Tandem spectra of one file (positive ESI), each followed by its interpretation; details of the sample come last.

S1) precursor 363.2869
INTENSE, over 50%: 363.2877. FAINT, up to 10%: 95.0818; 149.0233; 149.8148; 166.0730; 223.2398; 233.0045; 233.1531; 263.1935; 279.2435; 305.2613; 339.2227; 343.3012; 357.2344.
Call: Ion formula probably C21H40NaO3+. This ion alone may not settle the call. RT 628 s.

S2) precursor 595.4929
INTENSE, over 50%: 279.2328 [C18H31O2+]. MODERATE, 10 to 50%: 81.0717; 95.0851 [C7H11+]; 123.1174 [C9H15+]; 179.1420 [C12H19O+]; 261.2188; 280.2300; 281.2476 [C18H33O2+]; 297.2416 [C18H33O3+]; 299.2593; 593.2717; 593.4808. FAINT, up to 10%: 135.1161 [C10H15+]; 282.2522.
Call: Ion C36H67O6+, likely [M+H]+ of C36H66O6; structure open. RT 639 s.
Ranked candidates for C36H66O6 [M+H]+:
  CCCCCCC(O)CC1OC1CCCCCCCC(=O)OC(CC=CCCCCCCCC(=O)O)CCCCCC, p=0.07
  other, p=0.93

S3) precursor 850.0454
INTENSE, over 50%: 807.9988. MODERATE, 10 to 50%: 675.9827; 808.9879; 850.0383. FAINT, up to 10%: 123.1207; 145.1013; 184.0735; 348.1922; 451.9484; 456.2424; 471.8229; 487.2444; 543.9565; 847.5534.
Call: Mass differences fit C3H6 to 807.9988. Fragments with one fitting formula: 145.1013 C11H13+. RT 643 s.

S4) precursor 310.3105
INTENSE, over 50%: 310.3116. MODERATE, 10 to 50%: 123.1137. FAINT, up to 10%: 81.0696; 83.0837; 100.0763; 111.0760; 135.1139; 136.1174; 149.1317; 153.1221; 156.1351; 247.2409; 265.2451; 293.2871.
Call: Composition C20H40NO+; not identified further. RT 633 s.

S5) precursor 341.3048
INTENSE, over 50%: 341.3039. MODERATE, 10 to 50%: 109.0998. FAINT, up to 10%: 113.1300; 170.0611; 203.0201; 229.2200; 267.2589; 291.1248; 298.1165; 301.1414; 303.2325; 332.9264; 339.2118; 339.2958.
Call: Composition C21H41O3+; not identified further. This scan alone may not settle the call. RT 637 s.

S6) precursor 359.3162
INTENSE, over 50%: 341.3058 [C21H41O3+ loss of H2O]. MODERATE, 10 to 50%: 85.1041; 123.1158 [C9H15+]; 265.2490; 267.2674 [C18H35O+ loss of C3H8O3]; 268.2758; 342.3029. FAINT, up to 10%: 105.0695 [C8H9+]; 109.0992; 122.0950; 171.0662; 241.1985; 249.2642; 359.3190 [C21H43O4+ precursor].
Call: Tentatively the lipid MG 18:0 (C21H42O4, [M+H]+). RT 632 s.

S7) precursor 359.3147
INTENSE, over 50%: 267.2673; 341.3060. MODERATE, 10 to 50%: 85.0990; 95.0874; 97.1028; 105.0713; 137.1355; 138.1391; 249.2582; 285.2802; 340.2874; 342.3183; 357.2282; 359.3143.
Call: Tentatively the lipid MG 18:0 (C21H42O4, [M+H]+). RT 625 s.

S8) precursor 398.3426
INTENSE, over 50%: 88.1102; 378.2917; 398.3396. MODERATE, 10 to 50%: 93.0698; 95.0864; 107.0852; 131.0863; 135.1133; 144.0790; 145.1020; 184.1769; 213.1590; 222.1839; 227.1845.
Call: Composition C27H44NO+; not identified further. This scan alone may not settle the call. Some main peaks are unassigned, so the spectrum may be mixed. RT 637 s.

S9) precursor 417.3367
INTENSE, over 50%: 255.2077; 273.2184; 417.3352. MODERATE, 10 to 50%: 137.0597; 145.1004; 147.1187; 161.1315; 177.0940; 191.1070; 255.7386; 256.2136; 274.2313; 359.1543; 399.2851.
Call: Ion formula probably C27H45O3+. This scan alone may not settle the call. Some main peaks are unassigned, so the spectrum may be mixed. RT 630 s.

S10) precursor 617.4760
INTENSE, over 50%: 617.4760 [C36H66NaO6+ precursor]. MODERATE, 10 to 50%: 319.2236 [C18H32NaO3+]; 320.2272; 321.2400 [C18H34NaO3+]. FAINT, up to 10%: 135.1205; 136.0512; 205.1585; 281.1435; 317.2164; 321.0976; 322.2452; 614.4549; 614.5330; 615.4576.
Call: Ion C36H66NaO6+, likely [M+Na]+ of C36H66O6; structure open. RT 638 s.

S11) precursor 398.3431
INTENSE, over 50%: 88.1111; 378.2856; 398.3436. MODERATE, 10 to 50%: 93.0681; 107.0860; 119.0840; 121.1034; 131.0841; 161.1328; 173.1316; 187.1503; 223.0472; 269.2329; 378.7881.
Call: Composition C27H44NO+; not identified further. This scan alone may not settle the call. RT 636 s.

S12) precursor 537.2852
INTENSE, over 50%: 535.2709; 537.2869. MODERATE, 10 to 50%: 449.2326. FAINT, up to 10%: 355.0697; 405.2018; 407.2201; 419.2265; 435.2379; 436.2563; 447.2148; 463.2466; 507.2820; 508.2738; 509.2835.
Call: Ion formula probably C33H37N4O3+. RT 637 s.

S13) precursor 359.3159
INTENSE, over 50%: 267.2680 [C18H35O+ loss of C3H8O3]; 341.3044 [C21H41O3+ loss of H2O]. MODERATE, 10 to 50%: 81.0701 [C6H9+]; 95.0857 [C7H11+]; 97.1005 [C7H13+]; 109.1014 [C8H13+]; 268.2723; 342.3102. FAINT, up to 10%: 75.0427; 125.1301; 137.1343; 267.2146; 285.2809; 359.3139 [C21H43O4+ precursor].
Call: Probably MG 18:0, C21H42O4, as [M+H]+. RT 635 s.

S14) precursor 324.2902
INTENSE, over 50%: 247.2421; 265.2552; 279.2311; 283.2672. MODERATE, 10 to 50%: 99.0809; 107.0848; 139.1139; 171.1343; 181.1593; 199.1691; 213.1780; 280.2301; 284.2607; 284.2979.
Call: Ion formula probably C20H38NO2+. RT 627 s.

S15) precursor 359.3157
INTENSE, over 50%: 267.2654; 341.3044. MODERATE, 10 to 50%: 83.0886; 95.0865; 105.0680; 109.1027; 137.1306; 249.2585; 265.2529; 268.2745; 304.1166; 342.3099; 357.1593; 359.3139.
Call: Tentatively the lipid MG 18:0 (C21H42O4, [M+H]+). RT 626 s.

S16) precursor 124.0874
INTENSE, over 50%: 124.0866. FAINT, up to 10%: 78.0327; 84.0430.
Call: Ion formula probably C6H10N3+. This scan alone may not settle the call. RT 641 s.

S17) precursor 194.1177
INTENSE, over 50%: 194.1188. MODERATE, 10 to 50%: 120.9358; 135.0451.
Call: Composition C11H16NO2+; not identified further. This scan alone may not settle the call. RT 630 s.

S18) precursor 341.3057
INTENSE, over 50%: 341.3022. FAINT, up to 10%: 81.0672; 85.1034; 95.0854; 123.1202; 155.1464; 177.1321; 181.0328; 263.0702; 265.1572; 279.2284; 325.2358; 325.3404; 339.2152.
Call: Fragments with one fitting formula: 95.0854 C7H11+. RT 625 s.

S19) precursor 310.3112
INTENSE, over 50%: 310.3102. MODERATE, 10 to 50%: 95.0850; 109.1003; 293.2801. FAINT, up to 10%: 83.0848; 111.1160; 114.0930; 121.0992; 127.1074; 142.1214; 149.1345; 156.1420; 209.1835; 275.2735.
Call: Probably FA 20:1 amide, C20H39NO, as [M+H]+. RT 634 s.

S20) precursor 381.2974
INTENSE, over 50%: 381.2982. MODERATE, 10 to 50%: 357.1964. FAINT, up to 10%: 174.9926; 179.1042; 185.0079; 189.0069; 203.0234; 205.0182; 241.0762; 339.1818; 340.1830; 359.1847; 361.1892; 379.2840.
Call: Ion formula probably C21H42NaO4+. This scan alone may not settle the call. RT 628 s.

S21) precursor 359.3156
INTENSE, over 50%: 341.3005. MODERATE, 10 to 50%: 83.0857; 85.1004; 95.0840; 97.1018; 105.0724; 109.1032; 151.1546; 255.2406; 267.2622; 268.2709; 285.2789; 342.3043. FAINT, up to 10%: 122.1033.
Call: Composition C21H43O4+; not identified further. RT 627 s.

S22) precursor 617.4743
INTENSE, over 50%: 617.4753 [C36H66NaO6+ precursor]. MODERATE, 10 to 50%: 319.2241 [C18H32NaO3+]; 321.2395 [C18H34NaO3+]. FAINT, up to 10%: 117.0888; 307.2601; 320.2289; 322.2443; 323.2446; 614.4438; 615.3992; 615.4456.
Call: Ion C36H66NaO6+, likely [M+Na]+ of C36H66O6; structure open. RT 640 s.

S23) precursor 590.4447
INTENSE, over 50%: 369.3494 [C27H45+]. MODERATE, 10 to 50%: 95.0857 [C7H11+]; 138.0543 [C7H8NO2+]; 144.0678; 149.1311; 161.1327 [C12H17+]; 186.0768 [C8H12NO4+]; 204.0867 [C8H14NO5+]; 222.1052; 370.3593 [C27H46+•]; 371.3613. FAINT, up to 10%: 147.1154; 287.2784; 588.4731.
Call: [M+H]+ of C35H59NO6; best candidate, uncertain: CC(=O)NC1C(OC2CCC3(C)C(=CCC4C3CCC3(C)C(C(C)CCCC(C)C)CCC43)C2)OC(CO)C(O)C1O. This scan alone may not settle the call. RT 643 s.
Ranked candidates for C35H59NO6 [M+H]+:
  CC(=O)NC1C(OC2CCC3(C)C(=CCC4C3CCC3(C)C(C(C)CCCC(C)C)CCC43)C2)OC(CO)C(O)C1O, p=0.64
  other, p=0.36

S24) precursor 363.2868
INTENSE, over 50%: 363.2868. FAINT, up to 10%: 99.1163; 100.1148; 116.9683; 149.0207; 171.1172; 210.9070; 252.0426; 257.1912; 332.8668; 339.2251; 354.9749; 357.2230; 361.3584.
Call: Ion formula probably C21H40NaO3+. This ion alone may not settle the call. RT 629 s.

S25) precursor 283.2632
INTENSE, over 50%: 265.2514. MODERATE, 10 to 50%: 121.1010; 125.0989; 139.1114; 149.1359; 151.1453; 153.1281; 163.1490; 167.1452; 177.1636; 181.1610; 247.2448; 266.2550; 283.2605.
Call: Composition C18H35O2+; not identified further. Some main peaks are unassigned, so the spectrum may be mixed. RT 627 s.

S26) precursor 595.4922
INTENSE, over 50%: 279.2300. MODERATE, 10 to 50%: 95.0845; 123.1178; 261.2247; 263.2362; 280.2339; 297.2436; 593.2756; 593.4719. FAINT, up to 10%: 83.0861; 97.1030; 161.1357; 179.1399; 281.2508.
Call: Ion formula probably C36H67O6+. This scan alone may not settle the call. RT 640 s.

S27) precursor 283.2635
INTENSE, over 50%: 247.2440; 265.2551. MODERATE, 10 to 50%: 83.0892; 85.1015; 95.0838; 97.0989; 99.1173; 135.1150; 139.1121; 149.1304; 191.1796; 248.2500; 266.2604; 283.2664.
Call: Composition C18H35O2+; not identified further. RT 628 s.

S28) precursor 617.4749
INTENSE, over 50%: 617.4738 [C36H66NaO6+ precursor]. MODERATE, 10 to 50%: 319.2249; 321.2400 [C18H34NaO3+]. FAINT, up to 10%: 320.2261; 322.1889; 322.2445; 470.7941; 558.0441; 614.4160; 615.3262; 615.4620.
Call: Ion C36H66NaO6+, likely [M+Na]+ of C36H66O6; structure open. RT 639 s.

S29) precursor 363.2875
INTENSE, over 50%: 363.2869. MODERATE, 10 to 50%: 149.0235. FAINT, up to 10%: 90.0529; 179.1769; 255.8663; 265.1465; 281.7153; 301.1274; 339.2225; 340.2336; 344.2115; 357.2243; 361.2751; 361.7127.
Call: Ion formula probably C21H40NaO3+. This ion alone may not settle the call. RT 627 s.

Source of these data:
Source: Mus musculus
Acquired on: maXis
Preparation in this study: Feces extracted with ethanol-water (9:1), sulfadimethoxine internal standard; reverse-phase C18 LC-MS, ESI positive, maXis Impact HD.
Extract: ethanol-water (9:1)
Method: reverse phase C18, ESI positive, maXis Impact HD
Treatment: normal chow diet
Time: 2-3 months
Antibiotics: none
Strain: FVB
Material: feces
Data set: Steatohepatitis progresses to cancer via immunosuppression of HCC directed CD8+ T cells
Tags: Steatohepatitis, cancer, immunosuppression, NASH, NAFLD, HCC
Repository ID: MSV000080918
